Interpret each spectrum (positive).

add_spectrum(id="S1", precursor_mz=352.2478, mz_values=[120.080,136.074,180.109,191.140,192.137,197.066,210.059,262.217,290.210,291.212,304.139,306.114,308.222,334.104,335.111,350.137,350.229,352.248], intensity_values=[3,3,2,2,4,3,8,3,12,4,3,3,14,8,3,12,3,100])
Ion formula probably C20H34NO4+. Retention 3.5 min.

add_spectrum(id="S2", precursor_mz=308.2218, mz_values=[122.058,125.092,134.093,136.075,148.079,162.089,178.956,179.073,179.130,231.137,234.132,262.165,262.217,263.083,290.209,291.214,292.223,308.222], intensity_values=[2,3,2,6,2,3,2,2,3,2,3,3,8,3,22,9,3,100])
C18H30NO3+; most likely C18H29NO3 as [M+H]+. No structure assigned. Retention 3.5 min.

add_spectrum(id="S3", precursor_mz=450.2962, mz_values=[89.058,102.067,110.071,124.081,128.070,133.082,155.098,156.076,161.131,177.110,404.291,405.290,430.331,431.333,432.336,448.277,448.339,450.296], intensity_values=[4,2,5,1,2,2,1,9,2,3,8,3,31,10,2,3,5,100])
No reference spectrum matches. No formula scored well. Low-mass fragments fit 161.131 C12H17+, 156.076 C6H10N3O2+, 128.070 C6H10NO2+, 110.071 C5H8N3+. Retention 3.5 min.

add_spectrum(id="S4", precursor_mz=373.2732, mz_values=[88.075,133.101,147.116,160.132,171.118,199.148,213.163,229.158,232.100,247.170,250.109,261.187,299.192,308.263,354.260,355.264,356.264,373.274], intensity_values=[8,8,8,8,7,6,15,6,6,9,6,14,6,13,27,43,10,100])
Ion formula C24H37O3+; adduct and structure open. Retention 3.6 min.

add_spectrum(id="S5", precursor_mz=293.1856, mz_values=[83.085,108.079,120.079,126.090,150.093,168.101,169.105,274.217,275.175,293.183], intensity_values=[6,15,4,9,7,100,16,14,5,39], assignment=["C6H11+","","C8H10N+","C7H12NO+","","C9H14NO2+","","","","precursor"])
C16H25N2O3+; most likely C16H24N2O3 as [M+H]+. No structure assigned. A better scan would help confirm this. Confidence 0.75. Retention 3.6 min.

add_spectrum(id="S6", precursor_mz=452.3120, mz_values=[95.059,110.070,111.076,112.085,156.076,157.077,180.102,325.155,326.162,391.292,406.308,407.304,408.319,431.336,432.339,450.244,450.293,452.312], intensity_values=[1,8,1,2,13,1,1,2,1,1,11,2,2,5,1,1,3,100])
Ion formula C24H42N3O5+; adduct and structure open. A better scan would help confirm this. Retention 3.6 min.

add_spectrum(id="S7", precursor_mz=639.3754, mz_values=[180.102,211.120,271.138,285.159,301.152,329.147,343.167,344.172,345.177,466.240,468.249,469.254,470.263,593.333,594.333,595.336,604.283,639.375], intensity_values=[20,9,7,15,19,7,25,56,13,7,93,39,7,100,33,9,12,75], assignment=["C10H14NO2+","","C11H19N4O4+","C17H21N2O2+","C17H21N2O3+","C18H21N2O4+","C24H23O2+","C19H24N2O4+•","","","C28H36O6+•","","C26H36N3O5+","","","","","precursor"])
C35H51N4O7+; most likely C35H50N4O7 as [M+H]+. No structure assigned. Class: Tetrapyrroles and derivatives. Confidence 0.89. Retention 3.6 min.

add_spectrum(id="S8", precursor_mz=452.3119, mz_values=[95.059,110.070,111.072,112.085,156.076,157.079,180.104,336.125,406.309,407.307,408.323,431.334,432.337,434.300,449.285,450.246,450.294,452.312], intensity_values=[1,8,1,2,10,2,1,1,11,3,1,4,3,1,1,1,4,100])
Ion formula C24H42N3O5+; adduct and structure open. A better scan would help confirm this. Retention 3.6 min.

add_spectrum(id="S9", precursor_mz=639.3740, mz_values=[180.101,283.146,285.159,301.154,329.147,339.133,340.140,343.163,344.173,468.248,469.256,593.332,594.332,595.339,604.282,636.320,637.313,639.374], intensity_values=[39,10,18,23,11,12,13,25,41,100,30,80,29,11,17,12,12,77], assignment=["C10H14NO2+","C22H19+","C17H21N2O2+","C17H21N2O3+","C18H21N2O4+","C19H19N2O4+","C19H20N2O4+•","C19H23N2O4+","C22H22N3O+","","C28H37O6+","","","","","","","precursor"])
C35H51N4O7+; most likely C35H50N4O7 as [M+H]+. No structure assigned. Confidence 0.88. Retention 3.6 min.

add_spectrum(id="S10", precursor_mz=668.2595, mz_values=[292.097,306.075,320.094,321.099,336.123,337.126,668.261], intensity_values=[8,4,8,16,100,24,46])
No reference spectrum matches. Tentative formulas, best first: C33H44NNaO10P+, score 0.09. Retention 3.6 min.

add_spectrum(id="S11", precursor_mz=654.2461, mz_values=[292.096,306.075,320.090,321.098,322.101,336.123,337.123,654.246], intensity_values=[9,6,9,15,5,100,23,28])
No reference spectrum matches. No formula scored well. Retention 3.6 min.

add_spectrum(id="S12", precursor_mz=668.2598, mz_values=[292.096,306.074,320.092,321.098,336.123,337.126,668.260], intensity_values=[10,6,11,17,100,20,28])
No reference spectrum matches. Tentative formulas, best first: C37H38N3O9+, score 0.13. Retention 3.7 min.

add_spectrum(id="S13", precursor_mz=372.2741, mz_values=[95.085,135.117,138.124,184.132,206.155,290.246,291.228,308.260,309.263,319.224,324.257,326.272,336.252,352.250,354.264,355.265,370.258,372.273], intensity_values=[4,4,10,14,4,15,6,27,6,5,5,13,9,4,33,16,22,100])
Ion formula C20H38NO5+; adduct and structure open. Retention 3.7 min.

add_spectrum(id="S14", precursor_mz=278.1747, mz_values=[86.095,112.074,123.043,131.048,147.080,149.059,168.138,193.085,260.164,278.175], intensity_values=[24,2,2,2,1,4,7,2,1,100], assignment=["C5H12N+","","C7H7O2+","C9H7O+","C10H11O+","C9H9O2+","C10H18NO+","C11H13O3+ (loss of C5H11N)","C16H22NO2+ (loss of H2O)","precursor"])
[M+H]+ of C16H23NO3, probably O=C(CCCCc1ccc(O)c(O)c1)N1CCCCC1. Confidence 0.74. Retention 3.7 min.
Structure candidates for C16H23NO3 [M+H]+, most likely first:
O=C(CCCCc1ccc(O)c(O)c1)N1CCCCC1 (74%)
something else (26%)

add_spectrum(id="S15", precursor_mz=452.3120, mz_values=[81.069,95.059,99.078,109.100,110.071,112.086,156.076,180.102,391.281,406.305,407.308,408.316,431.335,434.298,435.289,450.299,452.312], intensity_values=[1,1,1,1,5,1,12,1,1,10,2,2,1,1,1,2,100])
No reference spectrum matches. Tentative formulas, best first: C24H42N3O5+, score 0.95. The first would be C24H41N3O5 as [M+H]+. Under C24H42N3O5+: assigned ions: 434.298 C24H40N3O4+, 406.305 C23H40N3O3+, 156.076 C6H10N3O2+, 112.086 C5H10N3+, 110.071 C5H8N3+, 109.100 C8H13+, 95.059 C5H7N2+, 81.069 C6H9+. Precursor loses CH2O2 to 406.305. Retention 3.7 min.

add_spectrum(id="S16", precursor_mz=278.1748, mz_values=[86.095,87.099,112.074,123.043,131.047,147.077,149.060,168.138,193.085,260.165,278.175], intensity_values=[22,1,2,2,2,1,4,4,2,1,100], assignment=["C5H12N+","","C6H10NO+","C7H7O2+","","","C9H9O2+","C10H18NO+","C11H13O3+ (loss of C5H11N)","","precursor"])
C16H24NO3+; most likely C16H23NO3 as [M+H]+. No structure assigned. A better scan would help confirm this. Confidence 0.78. Retention 3.7 min.
Structure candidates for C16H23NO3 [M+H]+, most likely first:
O=C(CCCCc1ccc(O)c(O)c1)N1CCCCC1 (13%)
something else (87%)

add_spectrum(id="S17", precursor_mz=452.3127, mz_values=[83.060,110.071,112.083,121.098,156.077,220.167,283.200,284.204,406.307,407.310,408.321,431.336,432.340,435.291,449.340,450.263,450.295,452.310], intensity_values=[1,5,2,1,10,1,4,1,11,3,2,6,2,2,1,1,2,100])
Ion formula C24H42N3O5+; adduct and structure open. A better scan would help confirm this. Retention 3.7 min.

add_spectrum(id="S18", precursor_mz=372.2736, mz_values=[81.069,138.126,184.133,185.133,192.138,210.149,211.151,238.143,256.155,257.158,263.239,308.259,309.263,326.271,354.263,355.260,370.260,372.275], intensity_values=[8,29,80,13,13,33,7,9,17,9,8,35,10,13,78,19,35,100], assignment=["C6H9+","C9H16N+","C10H18NO2+","","C12H18NO+","C12H20NO2+","","","","","","","","","C20H36NO4+ (loss of H2O)","","","precursor"])
Ion formula probably C20H38NO5+. Confidence 0.59. Retention 3.7 min.

add_spectrum(id="S19", precursor_mz=307.2012, mz_values=[122.096,126.090,164.107,182.117,183.121,247.181,289.192,307.201], intensity_values=[26,6,8,100,10,19,4,60], assignment=["C8H12N+","C7H12NO+","C10H14NO+","C10H16NO2+","","","","precursor"])
Ion formula probably C17H27N2O3+. Confidence 0.51. Retention 3.7 min.

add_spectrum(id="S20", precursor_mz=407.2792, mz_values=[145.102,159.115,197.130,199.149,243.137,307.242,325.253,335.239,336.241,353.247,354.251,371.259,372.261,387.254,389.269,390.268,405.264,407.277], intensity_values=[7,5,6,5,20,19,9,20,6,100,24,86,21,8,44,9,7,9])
Ion formula C24H39O5+; adduct and structure open. A better scan would help confirm this. Retention 3.8 min.

add_spectrum(id="S21", precursor_mz=372.2736, mz_values=[138.126,184.132,185.136,192.138,210.149,211.150,238.143,256.157,290.248,291.233,308.258,326.267,327.273,353.247,354.263,355.266,370.258,372.272], intensity_values=[32,81,14,12,25,8,12,17,7,6,38,14,6,10,41,15,40,100], assignment=["","C10H18NO2+","","C12H18NO+","","","","","","","C19H34NO2+ (loss of CH2O2 + H2O)","C19H36NO3+ (loss of CH2O2)","","","C20H36NO4+ (loss of H2O)","","","precursor"])
Ion formula probably C20H38NO5+. Confidence 0.59. Retention 3.8 min.

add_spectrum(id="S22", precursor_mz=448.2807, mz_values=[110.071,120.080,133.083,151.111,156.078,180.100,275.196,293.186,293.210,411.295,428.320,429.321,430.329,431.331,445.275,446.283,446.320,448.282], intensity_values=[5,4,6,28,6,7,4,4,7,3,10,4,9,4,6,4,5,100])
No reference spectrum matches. No formula scored well. Low-mass fragments fit 151.111 C10H15O+, 120.080 C8H10N+, 110.071 C5H8N3+. Retention 3.8 min.

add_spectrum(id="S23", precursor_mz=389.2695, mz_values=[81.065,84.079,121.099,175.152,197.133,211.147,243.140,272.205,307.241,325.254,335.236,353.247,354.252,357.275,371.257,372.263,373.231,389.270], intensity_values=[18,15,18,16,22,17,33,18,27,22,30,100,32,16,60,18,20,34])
Ion formula probably C24H37O4+. Retention 3.8 min.

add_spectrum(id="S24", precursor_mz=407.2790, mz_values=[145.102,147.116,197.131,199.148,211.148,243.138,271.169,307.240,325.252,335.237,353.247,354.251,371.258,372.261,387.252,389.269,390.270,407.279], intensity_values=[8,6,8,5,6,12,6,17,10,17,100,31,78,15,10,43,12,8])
Tentatively 3-alpha-7-beta-12-keto, CC(CCC(=O)O)C1CCC2C3C(O)CC4CC(O)CCC4(C)C3CC(=O)C12C (C24H38O5, [M+H]+). Retention 3.8 min.

add_spectrum(id="S25", precursor_mz=639.3748, mz_values=[180.100,285.162,293.189,301.155,329.150,329.184,343.166,344.172,345.174,468.249,469.250,593.331,594.339,595.342,604.284,637.297,637.360,639.375], intensity_values=[10,12,6,14,8,9,24,55,14,91,27,100,30,10,9,13,8,60], assignment=["C8H12N4O+•","C22H21+","C21H25O+","C20H19N3+•","","C19H25N2O3+","C22H21N3O+•","C19H24N2O4+•","","C28H36O6+•","","C33H45N4O6+ (loss of C2H6O)","","","","","","precursor"])
C35H51N4O7+; most likely C35H50N4O7 as [M+H]+. No structure assigned. Confidence 0.89. Retention 3.8 min.

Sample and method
Species: Homo sapiens
Instrument: maXis
Material: feces
Data set: Danone fermentation study
